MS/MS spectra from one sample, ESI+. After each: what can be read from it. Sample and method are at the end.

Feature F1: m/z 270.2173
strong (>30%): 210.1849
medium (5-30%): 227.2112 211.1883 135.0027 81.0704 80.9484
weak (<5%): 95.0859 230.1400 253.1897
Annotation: Candidate ion formulas, none certain: C14H28N3O2+, score 0.72. The first would be C14H27N3O2 as [M+H]+. Assuming C14H28N3O2+: fragments: 227.2112 C13H27N2O+, 210.1849 C13H24NO+, 95.0859 C7H11+, 81.0704 C6H9+. Precursor loses HNCO to 227.2112. Observed at 198 s.

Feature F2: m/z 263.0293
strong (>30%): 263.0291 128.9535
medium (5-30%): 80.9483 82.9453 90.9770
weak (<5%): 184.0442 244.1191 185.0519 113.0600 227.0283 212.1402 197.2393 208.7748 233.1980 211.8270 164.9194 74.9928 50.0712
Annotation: Reads as inorganic or metal-containing ion. Observed at 198 s.

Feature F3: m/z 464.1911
strong (>30%): 288.1589 [C17H22NO3+] 203.0700 [C12H11O3+]
medium (5-30%): 289.1625 204.0736 137.0597 [C8H9O2+]
weak (<5%): 441.2732 433.9279 135.0028 242.1668 428.8852 358.0343 64.9260 119.9501 166.0802 142.1411
Annotation: C23H30NO9+; most likely C23H29NO9 as [M+H]+. No structure assigned. A better scan would help confirm this. Observed at 200 s.
Ranked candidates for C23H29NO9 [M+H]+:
COc1cc(C=CC=CC(=O)N2CCCCC2)ccc1OC1OC(C(=O)O)C(O)C(O)C1O (in silico), p=18%
other, p=82%

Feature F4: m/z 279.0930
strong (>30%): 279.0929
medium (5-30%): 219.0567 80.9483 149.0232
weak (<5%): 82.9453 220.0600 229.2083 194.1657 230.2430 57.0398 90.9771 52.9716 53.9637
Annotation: The ion is C18H16OP+. A better scan would help confirm this. Observed at 201 s.

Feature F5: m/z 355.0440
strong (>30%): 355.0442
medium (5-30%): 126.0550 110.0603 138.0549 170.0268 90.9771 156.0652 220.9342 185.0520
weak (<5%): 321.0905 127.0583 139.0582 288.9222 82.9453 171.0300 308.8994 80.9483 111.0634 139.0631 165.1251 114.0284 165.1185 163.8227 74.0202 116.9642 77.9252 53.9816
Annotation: Reads as inorganic or metal-containing ion. A better scan would help confirm this. Observed at 202 s.

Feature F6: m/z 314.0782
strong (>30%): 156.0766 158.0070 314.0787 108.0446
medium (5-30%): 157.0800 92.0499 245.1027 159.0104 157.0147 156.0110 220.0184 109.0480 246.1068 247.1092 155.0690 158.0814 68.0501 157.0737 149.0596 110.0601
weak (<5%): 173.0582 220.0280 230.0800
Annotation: By mass alone: 156.0766 C6H10N3O2+, 110.0601 C6H8NO+, 108.0446 C6H6NO+, 92.0499 C6H6N+. Observed at 202 s.

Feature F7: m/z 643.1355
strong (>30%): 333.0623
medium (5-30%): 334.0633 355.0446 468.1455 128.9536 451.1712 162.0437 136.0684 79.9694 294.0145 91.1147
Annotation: [2M+Na]+ of C12H14N4O4S, probably Sulfadimethoxine, COc1cc(NS(=O)(=O)c2ccc(N)cc2)nc(OC)n1. Likely class: Benzene and substituted derivatives. This ion alone may not settle the call. Observed at 202 s.

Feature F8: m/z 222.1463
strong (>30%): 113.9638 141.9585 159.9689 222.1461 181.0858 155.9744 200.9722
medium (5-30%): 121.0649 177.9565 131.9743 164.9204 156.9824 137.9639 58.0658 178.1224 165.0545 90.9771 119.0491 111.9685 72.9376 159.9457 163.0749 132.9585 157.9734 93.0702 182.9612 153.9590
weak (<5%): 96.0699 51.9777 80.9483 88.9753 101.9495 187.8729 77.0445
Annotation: Reads as inorganic or metal-containing ion. Observed at 203 s.

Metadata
Source: Homo sapiens
Mass spectrometer: Q Exactive
Material: blood plasma
Data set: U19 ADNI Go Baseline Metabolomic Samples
Keywords: plasma
MassIVE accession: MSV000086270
